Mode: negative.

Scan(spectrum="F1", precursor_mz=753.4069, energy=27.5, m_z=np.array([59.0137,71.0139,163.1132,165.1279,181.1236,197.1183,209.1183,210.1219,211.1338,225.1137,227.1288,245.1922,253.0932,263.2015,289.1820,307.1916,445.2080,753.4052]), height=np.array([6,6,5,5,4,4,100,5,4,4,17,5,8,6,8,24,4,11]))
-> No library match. No confident formula. Low-mass fragments fit 71.0139 C3H3O2-, 59.0137 C2H3O2-.

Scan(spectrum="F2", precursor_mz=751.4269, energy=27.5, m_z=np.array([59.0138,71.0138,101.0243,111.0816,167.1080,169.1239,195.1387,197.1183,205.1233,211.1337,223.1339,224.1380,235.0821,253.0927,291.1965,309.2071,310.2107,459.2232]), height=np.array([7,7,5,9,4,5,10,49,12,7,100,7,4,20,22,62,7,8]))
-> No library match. No confident formula. Low-mass fragments fit 111.0816 C7H11O-, 71.0138 C3H3O2-, 59.0138 C2H3O2-.

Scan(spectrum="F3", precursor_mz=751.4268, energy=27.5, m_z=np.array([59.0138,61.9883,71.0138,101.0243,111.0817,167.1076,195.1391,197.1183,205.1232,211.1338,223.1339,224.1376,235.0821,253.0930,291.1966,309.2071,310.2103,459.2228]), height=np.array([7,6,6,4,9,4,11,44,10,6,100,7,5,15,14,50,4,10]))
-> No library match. No confident formula. Low-mass fragments fit 111.0817 C7H11O-, 71.0138 C3H3O2-, 59.0138 C2H3O2-.

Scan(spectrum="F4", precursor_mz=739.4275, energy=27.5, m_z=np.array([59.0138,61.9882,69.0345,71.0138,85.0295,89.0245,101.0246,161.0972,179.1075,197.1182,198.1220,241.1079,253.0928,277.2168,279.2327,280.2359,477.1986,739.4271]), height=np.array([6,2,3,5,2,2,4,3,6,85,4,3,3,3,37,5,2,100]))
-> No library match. No confident formula. Low-mass fragments fit 101.0246 C4H5O3-, 71.0138 C3H3O2-, 59.0138 C2H3O2-.

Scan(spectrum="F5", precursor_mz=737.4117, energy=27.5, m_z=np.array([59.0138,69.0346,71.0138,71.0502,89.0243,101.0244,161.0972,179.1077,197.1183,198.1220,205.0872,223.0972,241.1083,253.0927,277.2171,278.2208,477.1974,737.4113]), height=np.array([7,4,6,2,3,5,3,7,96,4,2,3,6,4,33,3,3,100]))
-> Ion C39H61O13-, likely [M-H]- of C39H62O13; structure open. Estimated probability 0.77.
Annotated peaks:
  737.4113 = C39H61O13- (precursor)
  277.2171 = C18H29O2-
  253.0927 = C9H17O8-
  241.1083 = C12H17O5-
  197.1183 = C11H17O3-
  179.1077 = C11H15O2-
  101.0244 = C4H5O3-
  71.0138 = C3H3O2-
  69.0346 = C4H5O-
  59.0138 = C2H3O2-

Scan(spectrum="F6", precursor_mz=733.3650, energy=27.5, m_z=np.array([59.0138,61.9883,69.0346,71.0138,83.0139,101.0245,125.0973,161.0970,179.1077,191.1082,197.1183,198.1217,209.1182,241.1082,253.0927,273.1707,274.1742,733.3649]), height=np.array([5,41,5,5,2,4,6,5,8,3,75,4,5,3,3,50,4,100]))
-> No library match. No confident formula. Low-mass fragments fit 161.0970 C11H13O-, 125.0973 C8H13O-, 101.0245 C4H5O3-, 71.0138 C3H3O2-, 69.0346 C4H5O-, 59.0138 C2H3O2-.

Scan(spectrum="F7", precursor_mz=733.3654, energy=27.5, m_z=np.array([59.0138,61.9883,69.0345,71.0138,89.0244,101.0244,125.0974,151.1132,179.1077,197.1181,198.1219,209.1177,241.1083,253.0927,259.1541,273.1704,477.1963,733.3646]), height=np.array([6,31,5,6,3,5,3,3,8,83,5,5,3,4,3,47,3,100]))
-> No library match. No confident formula. Low-mass fragments fit 101.0244 C4H5O3-, 71.0138 C3H3O2-, 69.0345 C4H5O-, 59.0138 C2H3O2-.

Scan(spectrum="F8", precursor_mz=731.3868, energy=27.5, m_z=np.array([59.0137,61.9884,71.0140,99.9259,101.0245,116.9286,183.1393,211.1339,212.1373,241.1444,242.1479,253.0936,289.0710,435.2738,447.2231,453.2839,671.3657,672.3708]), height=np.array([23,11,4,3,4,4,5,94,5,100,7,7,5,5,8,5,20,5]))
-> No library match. No confident formula. Mass differences fit C2H4O2 to 671.3657. Low-mass fragments fit 59.0137 C2H3O2-.

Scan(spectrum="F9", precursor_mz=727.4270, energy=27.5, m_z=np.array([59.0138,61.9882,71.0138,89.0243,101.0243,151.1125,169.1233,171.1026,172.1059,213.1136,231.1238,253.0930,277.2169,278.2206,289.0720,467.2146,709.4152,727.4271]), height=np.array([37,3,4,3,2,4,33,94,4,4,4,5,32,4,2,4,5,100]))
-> Ion C38H63O13-, likely [M-H]- of C38H64O13; structure open. Estimated probability 0.78.
Annotated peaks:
  727.4271 = C38H63O13- (precursor)
  277.2169 = C18H29O2-
  253.0930 = C9H17O8-
  213.1136 = C11H17O4-
  171.1026 = C9H15O3-
  169.1233 = C10H17O2-
  151.1125 = C10H15O-
  71.0138 = C3H3O2-
  59.0138 = C2H3O2-

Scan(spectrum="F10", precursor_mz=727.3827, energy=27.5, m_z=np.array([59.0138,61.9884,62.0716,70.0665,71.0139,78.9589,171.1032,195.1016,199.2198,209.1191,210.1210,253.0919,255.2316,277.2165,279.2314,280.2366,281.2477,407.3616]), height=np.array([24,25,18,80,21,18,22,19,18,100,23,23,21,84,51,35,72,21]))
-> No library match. No confident formula. Low-mass fragments fit 171.1032 C9H15O3-, 71.0139 C3H3O2-, 70.0665 C4H8N-, 59.0138 C2H3O2-.

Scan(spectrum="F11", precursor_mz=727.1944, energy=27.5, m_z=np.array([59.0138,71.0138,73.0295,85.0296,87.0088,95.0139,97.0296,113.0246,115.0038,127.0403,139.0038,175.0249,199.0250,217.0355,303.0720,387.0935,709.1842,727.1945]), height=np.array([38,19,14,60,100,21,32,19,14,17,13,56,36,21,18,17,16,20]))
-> Ion C28H39O22-, likely [M-H]- of C28H40O22; structure open. Estimated probability 0.75.
Annotated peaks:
  727.1945 = C28H39O22- (precursor)
  709.1842 = C28H37O21- (H2O lost)
  387.0935 = C16H19O11-
  303.0720 = C12H15O9-
  217.0355 = C8H9O7-
  199.0250 = C8H7O6-
  175.0249 = C6H7O6-
  127.0403 = C6H7O3-
  115.0038 = C4H3O4-
  113.0246 = C5H5O3-
  97.0296 = C5H5O2-
  95.0139 = C5H3O2-
  87.0088 = C3H3O3-
  85.0296 = C4H5O2-
  73.0295 = C3H5O2-
  71.0138 = C3H3O2-
  59.0138 = C2H3O2-

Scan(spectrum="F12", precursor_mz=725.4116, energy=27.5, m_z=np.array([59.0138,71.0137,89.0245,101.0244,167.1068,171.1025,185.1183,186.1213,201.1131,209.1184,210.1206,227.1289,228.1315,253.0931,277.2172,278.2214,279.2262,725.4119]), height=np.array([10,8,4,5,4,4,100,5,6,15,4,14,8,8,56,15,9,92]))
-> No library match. No confident formula. Low-mass fragments fit 71.0137 C3H3O2-, 59.0138 C2H3O2-.

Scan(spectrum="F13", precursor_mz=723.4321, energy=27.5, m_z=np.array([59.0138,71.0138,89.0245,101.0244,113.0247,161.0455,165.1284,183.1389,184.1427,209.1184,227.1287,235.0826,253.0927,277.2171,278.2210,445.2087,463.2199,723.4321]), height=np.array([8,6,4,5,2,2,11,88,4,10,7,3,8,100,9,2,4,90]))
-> Best ion formula, uncertain: C39H63O12-. Estimated probability 0.50.
Annotated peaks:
  723.4321 = C39H63O12- (precursor)
  463.2199 = C21H35O11-
  277.2171 = C18H29O2-
  253.0927 = C9H17O8-
  227.1287 = C12H19O4-
  209.1184 = C12H17O3-
  183.1389 = C11H19O2-
  165.1284 = C11H17O-
  101.0244 = C4H5O3-
  89.0245 = C3H5O3-
  71.0138 = C3H3O2-
  59.0138 = C2H3O2-

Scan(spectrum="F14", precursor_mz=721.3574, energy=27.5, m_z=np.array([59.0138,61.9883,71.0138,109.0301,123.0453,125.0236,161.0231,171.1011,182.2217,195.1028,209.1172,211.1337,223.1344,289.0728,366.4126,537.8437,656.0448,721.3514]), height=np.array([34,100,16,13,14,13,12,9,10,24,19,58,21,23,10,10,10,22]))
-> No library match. No confident formula. Low-mass fragments fit 123.0453 C7H7O2-, 109.0301 C6H5O2-, 71.0138 C3H3O2-, 59.0138 C2H3O2-.

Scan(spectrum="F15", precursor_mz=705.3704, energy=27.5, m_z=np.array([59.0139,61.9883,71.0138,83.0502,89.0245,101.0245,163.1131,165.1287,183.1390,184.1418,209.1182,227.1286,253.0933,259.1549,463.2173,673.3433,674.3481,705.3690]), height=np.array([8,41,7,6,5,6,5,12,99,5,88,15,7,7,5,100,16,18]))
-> Best ion formula, uncertain: C34H57O15-. Estimated probability 0.81.
Annotated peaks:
  705.3690 = C34H57O15- (precursor)
  673.3433 = C33H53O14- (CH4O lost)
  259.1549 = C13H23O5-
  253.0933 = C9H17O8-
  227.1286 = C12H19O4-
  209.1182 = C12H17O3-
  183.1390 = C11H19O2-
  165.1287 = C11H17O-
  163.1131 = C11H15O-
  101.0245 = C4H5O3-
  89.0245 = C3H5O3-
  83.0502 = C5H7O-
  71.0138 = C3H3O2-
  59.0139 = C2H3O2-

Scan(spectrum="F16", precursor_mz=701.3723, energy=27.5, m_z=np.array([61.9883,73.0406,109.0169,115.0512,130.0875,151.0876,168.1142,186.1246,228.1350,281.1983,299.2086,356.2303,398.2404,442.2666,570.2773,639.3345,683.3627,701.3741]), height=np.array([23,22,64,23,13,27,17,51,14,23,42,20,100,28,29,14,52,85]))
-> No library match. Candidate ion formulas, none certain: C31H53N6O12- (score 0.20, explains 96%). Mass differences fit H2O to 683.3627. Low-mass fragments fit 168.1142 C8H14N3O-, 151.0876 C8H11N2O-, 130.0875 C6H12NO2-, 115.0512 C4H7N2O2-, 73.0406 C2H5N2O-.

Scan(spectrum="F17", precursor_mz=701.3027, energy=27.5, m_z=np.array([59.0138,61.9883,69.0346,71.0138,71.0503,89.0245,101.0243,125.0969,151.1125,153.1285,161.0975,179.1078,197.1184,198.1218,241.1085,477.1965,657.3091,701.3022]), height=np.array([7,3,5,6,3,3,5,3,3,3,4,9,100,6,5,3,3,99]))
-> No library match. No confident formula. Low-mass fragments fit 101.0243 C4H5O3-, 71.0138 C3H3O2-, 69.0346 C4H5O-, 59.0138 C2H3O2-.

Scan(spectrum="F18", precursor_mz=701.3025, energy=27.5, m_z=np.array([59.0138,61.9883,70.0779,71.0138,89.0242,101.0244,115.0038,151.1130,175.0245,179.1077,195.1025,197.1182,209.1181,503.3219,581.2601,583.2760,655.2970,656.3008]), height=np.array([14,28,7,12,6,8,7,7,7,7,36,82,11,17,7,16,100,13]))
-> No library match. No confident formula. Mass differences fit CH2O2 to 655.2970. Low-mass fragments fit 151.1130 C10H15O-, 115.0038 C4H3O4-, 101.0244 C4H5O3-, 89.0242 C3H5O3-, 71.0138 C3H3O2-, 59.0138 C2H3O2-.

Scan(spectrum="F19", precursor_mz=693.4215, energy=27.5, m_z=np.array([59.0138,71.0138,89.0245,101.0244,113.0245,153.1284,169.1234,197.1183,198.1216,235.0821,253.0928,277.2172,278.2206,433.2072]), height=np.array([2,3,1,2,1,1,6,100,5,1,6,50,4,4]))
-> Best ion formula, uncertain: C38H61O11-. Estimated probability 0.51.
Annotated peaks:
  277.2172 = C18H29O2-
  253.0928 = C9H17O8-
  197.1183 = C11H17O3-
  169.1234 = C10H17O2-

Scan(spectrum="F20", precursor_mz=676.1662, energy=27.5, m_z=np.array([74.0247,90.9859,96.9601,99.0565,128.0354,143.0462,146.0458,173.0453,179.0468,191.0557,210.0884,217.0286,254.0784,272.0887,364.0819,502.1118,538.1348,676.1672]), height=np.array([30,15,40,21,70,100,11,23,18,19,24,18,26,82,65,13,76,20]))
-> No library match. No confident formula. Low-mass fragments fit 146.0458 C5H8NO4-, 143.0462 C5H7N2O3-, 128.0354 C5H6NO3-, 99.0565 C4H7N2O-, 74.0247 C2H4NO2-.

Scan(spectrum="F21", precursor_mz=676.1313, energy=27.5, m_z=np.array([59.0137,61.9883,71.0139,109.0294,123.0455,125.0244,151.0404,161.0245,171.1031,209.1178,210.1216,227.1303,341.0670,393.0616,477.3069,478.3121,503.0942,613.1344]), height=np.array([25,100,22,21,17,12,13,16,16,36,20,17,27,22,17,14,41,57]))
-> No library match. No confident formula. Low-mass fragments fit 171.1031 C9H15O3-, 125.0244 C6H5O3-, 123.0455 C7H7O2-, 109.0294 C6H5O2-, 71.0139 C3H3O2-, 59.0137 C2H3O2-.

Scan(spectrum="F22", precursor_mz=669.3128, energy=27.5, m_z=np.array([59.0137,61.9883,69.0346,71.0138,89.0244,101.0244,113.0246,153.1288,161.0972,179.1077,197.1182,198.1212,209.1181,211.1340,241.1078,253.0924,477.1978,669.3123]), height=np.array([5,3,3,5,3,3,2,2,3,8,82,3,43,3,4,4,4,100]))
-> Ion C33H49O14-, likely [M-H]- of C33H50O14; structure open. Estimated probability 0.78.
Annotated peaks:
  669.3123 = C33H49O14- (precursor)
  477.1978 = C21H33O12-
  253.0924 = C9H17O8-
  241.1078 = C12H17O5-
  209.1181 = C12H17O3-
  197.1182 = C11H17O3-
  179.1077 = C11H15O2-
  101.0244 = C4H5O3-
  71.0138 = C3H3O2-
  59.0137 = C2H3O2-

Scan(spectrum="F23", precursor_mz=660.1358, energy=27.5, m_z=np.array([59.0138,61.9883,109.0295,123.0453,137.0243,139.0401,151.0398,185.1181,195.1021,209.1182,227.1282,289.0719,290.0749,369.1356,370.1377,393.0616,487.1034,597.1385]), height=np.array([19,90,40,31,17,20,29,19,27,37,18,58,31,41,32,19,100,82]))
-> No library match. No confident formula. Low-mass fragments fit 139.0401 C7H7O3-, 137.0243 C7H5O3-, 123.0453 C7H7O2-, 109.0295 C6H5O2-, 59.0138 C2H3O2-.

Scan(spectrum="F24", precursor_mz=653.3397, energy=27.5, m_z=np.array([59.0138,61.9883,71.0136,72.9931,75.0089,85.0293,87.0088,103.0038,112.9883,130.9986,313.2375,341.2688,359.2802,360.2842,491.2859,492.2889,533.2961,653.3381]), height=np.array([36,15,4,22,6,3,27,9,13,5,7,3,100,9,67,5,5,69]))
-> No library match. No confident formula. Low-mass fragments fit 103.0038 C3H3O4-, 87.0088 C3H3O3-, 75.0089 C2H3O3-, 72.9931 C2HO3-, 59.0138 C2H3O2-.

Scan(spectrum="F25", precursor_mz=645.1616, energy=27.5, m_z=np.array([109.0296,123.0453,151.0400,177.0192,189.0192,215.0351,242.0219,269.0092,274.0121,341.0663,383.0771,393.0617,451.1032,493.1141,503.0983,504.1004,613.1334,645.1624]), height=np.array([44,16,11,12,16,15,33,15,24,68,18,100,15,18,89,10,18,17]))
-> Best ion formula, uncertain: C34H29O13-. Estimated probability 0.77.
Annotated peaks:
  645.1624 = C34H29O13- (precursor)
  503.0983 = C27H19O10-
  493.1141 = C26H21O10-
  451.1032 = C24H19O9-
  393.0617 = C21H13O8-
  383.0771 = C20H15O8-
  341.0663 = C18H13O7-
  215.0351 = C12H7O4-
  177.0192 = C9H5O4-
  151.0400 = C8H7O3-
  123.0453 = C7H7O2-
  109.0296 = C6H5O2-

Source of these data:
Organism listed for the study: Tamarindus indica
Mass spectrometer: Q Exactive
Dataset: Reference metabolome of Tamarindus indica, several tissues, redundant spectra removed
